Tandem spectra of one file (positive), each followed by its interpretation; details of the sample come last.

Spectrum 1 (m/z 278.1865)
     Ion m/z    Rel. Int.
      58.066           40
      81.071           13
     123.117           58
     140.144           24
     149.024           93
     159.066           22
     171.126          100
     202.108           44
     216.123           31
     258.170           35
Fragments with one fitting formula: 140.144 C9H18N+, 123.117 C9H15+, 81.071 C6H9+, 58.066 C3H8N+. Retention 163 s.

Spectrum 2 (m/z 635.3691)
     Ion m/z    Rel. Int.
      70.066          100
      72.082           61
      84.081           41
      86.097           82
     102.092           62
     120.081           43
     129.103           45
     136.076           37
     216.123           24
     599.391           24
Fragments with one fitting formula: 136.076 C8H10NO+, 129.103 C6H13N2O+, 120.081 C8H10N+, 102.092 C5H12NO+, 86.097 C5H12N+, 84.081 C5H10N+, 72.082 C4H10N+, 70.066 C4H8N+. Commonly read as 136.076 (tyrosine immonium), 120.081 (phenylalanine immonium), 86.097 (leucine or isoleucine immonium), though other structures fit. Retention 163 s.

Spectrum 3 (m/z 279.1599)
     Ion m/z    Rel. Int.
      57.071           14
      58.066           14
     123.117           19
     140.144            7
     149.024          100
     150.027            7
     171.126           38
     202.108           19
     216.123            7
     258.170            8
Tentatively Dibutyl phthalate, CCCCOC(=O)c1ccccc1C(=O)OCCCC or a related isomer (C16H22O4, [M+H]+). Class: Benzene and substituted derivatives. Estimated probability 0.56. Retention 164 s.
Chance of each structure for C16H22O4 [M+H]+: Dibutyl phthalate, CCCCOC(=O)c1ccccc1C(=O)OCCCC (0.26) | Octyl hydrogen phthalate, CCCCCCCCOC(=O)c1ccccc1C(=O)O (0.09) | Diisobutyl phthalate, CC(C)COC(=O)c1ccccc1C(=O)OCC(C)C (0.07) | 1-O-butyl 2-O-tert-butyl benzene-1,2-dicarboxylate, CCCCOC(=O)c1ccccc1C(=O)OC(C)(C)C (0.04) | other (0.54)
Annotated peaks: 57.071 C4H9+ | 123.117 C9H15+ (C7H8O4 lost) | 149.024 C8H5O3+ (C8H18O lost)

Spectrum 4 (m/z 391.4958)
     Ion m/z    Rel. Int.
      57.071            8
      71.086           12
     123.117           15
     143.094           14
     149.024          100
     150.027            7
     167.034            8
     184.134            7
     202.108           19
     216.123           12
Fragments with one fitting formula: 123.117 C9H15+, 71.086 C5H11+, 57.071 C4H9+. Retention 164 s.

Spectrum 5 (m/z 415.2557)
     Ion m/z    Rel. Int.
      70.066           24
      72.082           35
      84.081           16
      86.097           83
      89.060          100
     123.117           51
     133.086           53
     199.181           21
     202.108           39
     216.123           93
Formula candidates: C19H35N4O6+, score 0.41. Fragments with one fitting formula: 133.086 C6H13O3+, 123.117 C9H15+, 89.060 C4H9O2+, 86.097 C5H12N+, 84.081 C5H10N+, 72.082 C4H10N+, 70.066 C4H8N+. Commonly read as 133.086 (polyethylene glycol unit), 89.060 (polyethylene glycol unit), 86.097 (leucine or isoleucine immonium), though other structures fit. Retention 165 s.

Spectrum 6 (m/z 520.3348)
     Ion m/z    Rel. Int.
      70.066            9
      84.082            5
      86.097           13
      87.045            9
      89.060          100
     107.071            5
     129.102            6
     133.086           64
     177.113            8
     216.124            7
Tentative composition C22H50NO12+. Estimated probability 0.79. Retention 169 s.
Annotated peaks: 87.045 C4H7O2+ | 89.060 C4H9O2+ | 107.071 C4H11O3+ | 133.086 C6H13O3+ | 177.113 C8H17O4+ | 216.124 C10H18NO4+

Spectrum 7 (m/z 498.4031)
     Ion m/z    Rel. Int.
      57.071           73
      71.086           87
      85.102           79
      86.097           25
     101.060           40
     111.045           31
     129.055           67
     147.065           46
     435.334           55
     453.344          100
Fragments with one fitting formula: 129.055 C6H9O3+, 111.045 C6H7O2+, 101.060 C5H9O2+, 86.097 C5H12N+, 85.102 C6H13+, 71.086 C5H11+, 57.071 C4H9+. Commonly read as 86.097 (leucine or isoleucine immonium), though other structures fit. Retention 173 s.

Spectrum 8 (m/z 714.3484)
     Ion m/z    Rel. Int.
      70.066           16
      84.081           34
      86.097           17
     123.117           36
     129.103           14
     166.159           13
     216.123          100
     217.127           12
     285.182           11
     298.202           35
Fragments with one fitting formula: 166.159 C11H20N+, 129.103 C6H13N2O+, 123.117 C9H15+, 86.097 C5H12N+, 84.081 C5H10N+, 70.066 C4H8N+. Commonly read as 86.097 (leucine or isoleucine immonium), 84.081 (lysine or pipecolate immonium), 70.066 (proline immonium), though other structures fit. Retention 173 s.

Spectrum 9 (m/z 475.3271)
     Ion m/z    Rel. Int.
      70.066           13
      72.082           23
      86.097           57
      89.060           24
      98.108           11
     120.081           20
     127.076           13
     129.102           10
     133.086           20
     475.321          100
Fragments with one fitting formula: 127.076 C7H11O2+, 120.081 C8H10N+, 89.060 C4H9O2+, 86.097 C5H12N+, 72.082 C4H10N+, 70.066 C4H8N+. Commonly read as 120.081 (phenylalanine immonium), 89.060 (polyethylene glycol unit), 86.097 (leucine or isoleucine immonium), though other structures fit. Retention 174 s.

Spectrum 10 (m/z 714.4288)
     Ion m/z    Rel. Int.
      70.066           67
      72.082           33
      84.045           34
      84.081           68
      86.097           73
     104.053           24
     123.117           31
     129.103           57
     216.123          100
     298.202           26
Fragments with one fitting formula: 129.103 C6H13N2O+, 123.117 C9H15+, 86.097 C5H12N+, 84.081 C5H10N+, 84.045 C4H6NO+, 72.082 C4H10N+, 70.066 C4H8N+. Commonly read as 86.097 (leucine or isoleucine immonium), 84.081 (lysine or pipecolate immonium), 84.045 (glutamate or glutamine fragment), though other structures fit. Retention 175 s.

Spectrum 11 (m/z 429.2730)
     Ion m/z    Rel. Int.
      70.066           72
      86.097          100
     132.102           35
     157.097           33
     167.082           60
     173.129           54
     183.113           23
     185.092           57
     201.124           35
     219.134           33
Formula candidates: C23H38N2NaO4+, score 0.09; C18H42N2O7P+, score 0.08. Fragments with one fitting formula: 132.102 C6H14NO2+, 86.097 C5H12N+, 70.066 C4H8N+. Commonly read as 86.097 (leucine or isoleucine immonium), 70.066 (proline immonium), though other structures fit. Retention 175 s.

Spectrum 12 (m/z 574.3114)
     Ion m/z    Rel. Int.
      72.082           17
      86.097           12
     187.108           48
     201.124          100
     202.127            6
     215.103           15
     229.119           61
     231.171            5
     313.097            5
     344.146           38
Tentative composition C25H44N5O10+. This spectrum alone may not be enough to confirm it. Estimated probability 0.57. Retention 177 s.
Annotated peaks: 72.082 C4H10N+ | 86.097 C5H12N+ | 187.108 C8H15N2O3+ | 201.124 C9H17N2O3+ | 215.103 C9H15N2O4+ | 229.119 C10H17N2O4+ | 231.171 C11H23N2O3+ | 344.146 C14H22N3O7+

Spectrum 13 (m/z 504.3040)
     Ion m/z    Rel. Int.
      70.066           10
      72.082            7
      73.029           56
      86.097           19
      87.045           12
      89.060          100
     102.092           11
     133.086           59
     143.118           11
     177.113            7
Likely formula C21H42O12 ([M+NH4]+, ion C21H46NO12+). Class: Carboxylic acids and derivatives. Estimated probability 0.89. Retention 177 s.
Annotated peaks: 73.029 C3H5O2+ | 87.045 C4H7O2+ | 89.060 C4H9O2+ | 133.086 C6H13O3+ | 177.113 C8H17O4+

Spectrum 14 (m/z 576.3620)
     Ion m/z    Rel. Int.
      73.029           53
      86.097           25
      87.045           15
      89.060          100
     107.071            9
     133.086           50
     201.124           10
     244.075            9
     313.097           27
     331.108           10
Tentative composition C25H54NO13+. A better scan would help confirm this. Estimated probability 0.70. Retention 179 s.
Annotated peaks: 73.029 C3H5O2+ | 87.045 C4H7O2+ | 89.060 C4H9O2+ | 107.071 C4H11O3+ | 133.086 C6H13O3+

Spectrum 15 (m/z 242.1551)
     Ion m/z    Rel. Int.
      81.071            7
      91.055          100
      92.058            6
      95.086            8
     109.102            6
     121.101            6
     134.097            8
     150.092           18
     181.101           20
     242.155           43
Tentative composition C16H20NO+. Class: Benzene and substituted derivatives. Estimated probability 0.89. Retention 180 s.
Annotated peaks: 81.071 C6H9+ (C10H11NO lost) | 91.055 C7H7+ (C9H13NO lost) | 95.086 C7H11+ (C9H9NO lost) | 109.102 C8H13+ (C8H7NO lost) | 121.101 C9H13+ (C7H7NO lost) | 134.097 C9H12N+ (C7H8O lost) | 150.092 C9H12NO+ (C7H8 lost) | 181.101 C14H13+ (C2H7NO lost) | 242.155 C16H20NO+ (precursor)

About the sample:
Source: Mus musculus
Acquired on: Q Exactive Plus
Material: cells
Treatment: acetamiprid
Strain: Neuro-2a
Data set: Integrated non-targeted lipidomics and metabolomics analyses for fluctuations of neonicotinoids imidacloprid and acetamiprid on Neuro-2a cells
